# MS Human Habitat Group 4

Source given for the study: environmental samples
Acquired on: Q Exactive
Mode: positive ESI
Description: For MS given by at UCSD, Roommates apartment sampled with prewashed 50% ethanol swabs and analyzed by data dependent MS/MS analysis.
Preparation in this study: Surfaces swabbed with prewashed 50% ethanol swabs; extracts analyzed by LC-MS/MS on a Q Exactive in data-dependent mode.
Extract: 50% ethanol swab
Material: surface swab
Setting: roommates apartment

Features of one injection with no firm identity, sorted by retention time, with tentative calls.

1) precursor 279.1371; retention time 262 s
81.0705 ... 82 (C6H9+)
91.0547 ... 143 (C7H7+)
95.0860 ... 92 (C7H11+)
103.0546 ... 144 (C8H7+)
105.0701 ... 137 (C8H9+)
107.0494 ... 344 (C7H7O+)
117.0700 ... 161 (C9H9+)
131.0491 ... 999 (C9H7O+)
132.0573 ... 666 (C9H8O+•)
133.0655 ... 196 (C9H9O+)
149.0233 ... 124
171.0803 ... 78 (C12H11O+)
185.0959 ... 77 (C13H13O+ (C6H6O lost))
199.0753 ... 78 (C13H11O2+ (C6H8 lost))
225.0906 ... 123 (C15H13O2+ (C4H6 lost))
233.1325 ... 106 (C18H17+ (CH2O2 lost))
237.0906 ... 333 (C16H13O2+ (C3H6 lost))
279.1372 ... 950 (C19H19O2+ precursor)
Assignment: Tentative composition C19H19O2+. (p = 0.68)

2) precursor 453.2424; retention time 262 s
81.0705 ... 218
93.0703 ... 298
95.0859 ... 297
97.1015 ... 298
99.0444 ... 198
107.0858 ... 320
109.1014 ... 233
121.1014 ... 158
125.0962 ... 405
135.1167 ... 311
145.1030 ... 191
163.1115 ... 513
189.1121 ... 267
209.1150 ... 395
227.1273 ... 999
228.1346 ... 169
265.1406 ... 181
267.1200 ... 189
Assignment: The ion at 227.1273 would be the monomer if this is a proton-bound dimer. Fragments with one fitting formula: 135.1167 C10H15+, 125.0962 C8H13O+, 121.1014 C9H13+, 109.1014 C8H13+, 107.0858 C8H11+, 99.0444 C5H7O2+, 97.1015 C7H13+, 95.0859 C7H11+, 93.0703 C7H9+, 81.0705 C6H9+. No confident formula. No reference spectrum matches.

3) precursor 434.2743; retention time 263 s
81.0704 ... 75 (C6H9+)
83.0860 ... 79 (C6H11+)
95.0860 ... 79 (C7H11+)
97.1015 ... 215 (C7H13+)
107.0857 ... 97 (C8H11+)
109.1014 ... 422 (C8H13+)
125.0961 ... 380 (C8H13O+)
171.1017 ... 92 (C9H15O3+)
173.1172 ... 156 (C9H17O3+)
189.1119 ... 371 (C9H17O4+)
227.1274 ... 999 (C12H19O4+)
228.1307 ... 144
229.1431 ... 392 (C12H21O4+)
230.1471 ... 79
245.1379 ... 434 (C12H21O5+)
246.1420 ... 72
399.2371 ... 777 (C21H35O7+ (H2O + NH3 lost))
400.2404 ... 241
Assignment: Ion C21H40NO8+, likely [M+NH4]+ of C21H36O8; structure open. (p = 0.99)

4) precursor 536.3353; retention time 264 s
81.0693 ... 31
86.0958 ... 127 (C5H12N+)
95.0848 ... 38
104.1073 ... 512 (C5H14NO+)
105.1102 ... 33
107.0859 ... 48 (C8H11+)
124.9998 ... 53 (C2H6O4P+)
125.0959 ... 57 (C8H13O+)
149.0958 ... 34
177.0544 ... 42 (C10H9O3+)
184.0732 ... 999 (C5H15NO4P+)
185.0766 ... 48
189.1122 ... 37
393.2252 ... 35
500.3124 ... 39
518.3240 ... 205 (C26H49NO7P+ (H2O lost))
519.3280 ... 96
536.3384 ... 170 (C26H51NO8P+ precursor)
Assignment: A weak lead: LPC 18:2;O, C26H50NO8P, [M+H]+. (p = 0.80)

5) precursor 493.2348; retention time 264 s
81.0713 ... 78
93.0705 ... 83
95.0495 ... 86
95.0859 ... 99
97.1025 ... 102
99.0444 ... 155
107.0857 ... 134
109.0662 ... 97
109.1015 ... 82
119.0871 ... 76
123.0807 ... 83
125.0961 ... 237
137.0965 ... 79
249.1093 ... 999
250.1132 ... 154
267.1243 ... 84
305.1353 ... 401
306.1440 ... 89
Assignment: Fragments with one fitting formula: 137.0965 C9H13O+, 125.0961 C8H13O+, 123.0807 C8H11O+, 109.1015 C8H13+, 107.0857 C8H11+, 99.0444 C5H7O2+, 95.0859 C7H11+, 95.0495 C6H7O+, 93.0705 C7H9+. No confident formula. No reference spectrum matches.

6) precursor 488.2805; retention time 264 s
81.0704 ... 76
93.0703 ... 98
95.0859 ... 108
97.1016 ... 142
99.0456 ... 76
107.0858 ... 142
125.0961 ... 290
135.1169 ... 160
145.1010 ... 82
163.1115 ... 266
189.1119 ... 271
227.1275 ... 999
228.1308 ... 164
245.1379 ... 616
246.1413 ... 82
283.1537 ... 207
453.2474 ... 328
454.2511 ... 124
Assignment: Fragments with one fitting formula: 145.1010 C11H13+, 135.1169 C10H15+, 125.0961 C8H13O+, 107.0858 C8H11+, 97.1016 C7H13+, 95.0859 C7H11+, 93.0703 C7H9+, 81.0704 C6H9+. No confident formula. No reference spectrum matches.

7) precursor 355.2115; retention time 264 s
81.0704 ... 58 (C6H9+)
83.0868 ... 43
85.0662 ... 54
93.0703 ... 104 (C7H9+)
95.0860 ... 74 (C7H11+)
97.1017 ... 75 (C7H13+)
107.0858 ... 745 (C8H11+)
108.0903 ... 73
109.1015 ... 64 (C8H13+)
111.0819 ... 44
121.1013 ... 117 (C9H13+)
123.0808 ... 49 (C8H11O+)
125.0961 ... 132 (C8H13O+)
149.0961 ... 143 (C10H13O+)
167.1065 ... 999 (C10H15O2+)
168.1099 ... 125
189.1119 ... 140 (C9H17O4+)
355.2148 ... 44 (C19H31O6+ precursor)
Assignment: Ion C19H31O6+, likely [M+H]+ of C19H30O6; structure open. (p = 0.87)

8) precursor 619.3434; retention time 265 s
81.0705 ... 160 (C6H9+)
83.0860 ... 151 (C6H11+)
95.0859 ... 184 (C7H11+)
97.1015 ... 364 (C7H13+)
107.0859 ... 174 (C8H11+)
123.0805 ... 325 (C8H11O+)
125.0961 ... 631 (C8H13O+)
151.0752 ... 289 (C9H11O2+)
153.0911 ... 119 (C9H13O2+)
171.1019 ... 119 (C9H15O3+)
189.1118 ... 578 (C9H17O4+)
225.1116 ... 121 (C12H17O4+)
227.1275 ... 999 (C12H19O4+)
228.1308 ... 170
245.1379 ... 279 (C12H21O5+)
397.2229 ... 150 (C21H33O7+)
413.2168 ... 263 (C21H33O8+)
415.2339 ... 293 (C21H35O8+)
Assignment: Tentative composition C29H51N2O12+. This ion alone may not settle the call. (p = 0.75)

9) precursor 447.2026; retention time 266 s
83.0496 ... 31
105.0703 ... 39
107.0871 ... 32
119.0856 ... 114 (C9H11+)
123.0806 ... 29
123.1168 ... 26
125.0962 ... 44 (C8H13O+)
129.0546 ... 37
133.0648 ... 999 (C9H9O+)
134.0681 ... 109
135.0804 ... 39
147.0671 ... 30
189.1120 ... 40
227.1272 ... 60 (C12H19O4+)
243.1626 ... 26
245.1420 ... 40
279.1227 ... 30
413.2536 ... 52
Assignment: Ion C24H31O8+, likely [M+H]+ of C24H30O8; structure open. Likely class: Benzene and substituted derivatives. (p = 0.85)

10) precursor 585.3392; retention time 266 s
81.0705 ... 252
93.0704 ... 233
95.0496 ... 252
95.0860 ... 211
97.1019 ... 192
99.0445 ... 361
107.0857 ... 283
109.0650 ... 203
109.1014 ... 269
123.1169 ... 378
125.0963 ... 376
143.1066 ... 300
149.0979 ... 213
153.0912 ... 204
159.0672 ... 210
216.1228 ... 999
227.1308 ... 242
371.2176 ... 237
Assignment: Fragments with one fitting formula: 143.1066 C8H15O2+, 125.0963 C8H13O+, 123.1169 C9H15+, 109.1014 C8H13+, 109.0650 C7H9O+, 107.0857 C8H11+, 99.0445 C5H7O2+, 97.1019 C7H13+, 95.0860 C7H11+, 95.0496 C6H7O+, 93.0704 C7H9+, 81.0705 C6H9+. Candidate ion formulas, none certain: C29H49N2O10+ 0.11. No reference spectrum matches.

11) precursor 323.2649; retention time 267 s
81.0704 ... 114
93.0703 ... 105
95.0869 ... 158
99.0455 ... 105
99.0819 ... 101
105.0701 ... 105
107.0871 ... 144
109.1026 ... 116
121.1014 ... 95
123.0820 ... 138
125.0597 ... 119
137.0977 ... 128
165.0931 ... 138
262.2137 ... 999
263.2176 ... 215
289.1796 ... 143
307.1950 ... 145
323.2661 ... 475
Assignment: Ion formula C17H36N2NaO2+; adduct and structure open. This ion alone may not settle the call.

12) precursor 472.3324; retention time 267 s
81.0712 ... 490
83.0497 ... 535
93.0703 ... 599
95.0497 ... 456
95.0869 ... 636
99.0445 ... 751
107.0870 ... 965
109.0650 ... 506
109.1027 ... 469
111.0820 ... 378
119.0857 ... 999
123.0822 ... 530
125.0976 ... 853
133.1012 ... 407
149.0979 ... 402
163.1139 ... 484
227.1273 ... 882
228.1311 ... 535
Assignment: Fragments with one fitting formula: 133.1012 C10H13+, 119.0857 C9H11+, 109.0650 C7H9O+, 99.0445 C5H7O2+, 95.0497 C6H7O+, 93.0703 C7H9+, 83.0497 C5H7O+. No confident formula. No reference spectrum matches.

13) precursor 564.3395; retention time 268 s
83.0860 ... 595 (C6H11+)
97.1016 ... 497 (C7H13+)
111.0807 ... 327 (C7H11O+)
125.0961 ... 999 (C8H13O+)
143.0703 ... 455 (C7H11O3+)
175.0963 ... 531 (C8H15O4+)
189.1119 ... 876 (C9H17O4+)
213.1118 ... 514 (C11H17O4+)
227.1274 ... 999 (C12H19O4+)
245.1376 ... 492 (C12H21O5+)
341.1953 ... 427 (C18H29O6+)
355.2109 ... 344 (C19H31O6+)
359.2060 ... 421 (C18H31O7+)
369.2278 ... 319 (C20H33O6+)
373.2215 ... 316 (C19H33O7+)
387.2038 ... 297
511.2891 ... 459 (C27H43O9+ (2 H2O + NH3 lost))
529.2996 ... 479 (C27H45O10+ (H2O + NH3 lost))
Assignment: Tentative composition C27H50NO11+.

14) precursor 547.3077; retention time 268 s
83.0860 ... 553 (C6H11+)
97.1016 ... 590 (C7H13+)
107.0857 ... 257 (C8H11+)
111.0807 ... 374 (C7H11O+)
125.0962 ... 999 (C8H13O+)
143.0702 ... 432 (C7H11O3+)
175.0963 ... 533 (C8H15O4+)
189.1119 ... 980 (C9H17O4+)
213.1118 ... 518 (C11H17O4+)
227.1274 ... 938 (C12H19O4+)
245.1378 ... 439 (C12H21O5+)
341.1954 ... 343 (C18H29O6+)
355.2102 ... 233 (C19H31O6+)
359.2056 ... 305 (C18H31O7+)
369.2276 ... 287 (C20H33O6+)
373.2225 ... 250 (C19H33O7+)
511.2892 ... 297 (C27H43O9+ (2 H2O lost))
529.3000 ... 275 (C27H45O10+ (H2O lost))
Assignment: Tentative composition C27H47O11+.

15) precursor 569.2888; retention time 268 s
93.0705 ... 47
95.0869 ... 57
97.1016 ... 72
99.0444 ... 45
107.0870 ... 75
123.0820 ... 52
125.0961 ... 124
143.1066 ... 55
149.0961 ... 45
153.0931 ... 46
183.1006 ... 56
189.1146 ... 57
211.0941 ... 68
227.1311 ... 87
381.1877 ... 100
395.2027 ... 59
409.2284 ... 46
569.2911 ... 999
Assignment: Fragments with one fitting formula: 149.0961 C10H13O+, 125.0961 C8H13O+, 99.0444 C5H7O2+, 97.1016 C7H13+, 93.0705 C7H9+. No confident formula. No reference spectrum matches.
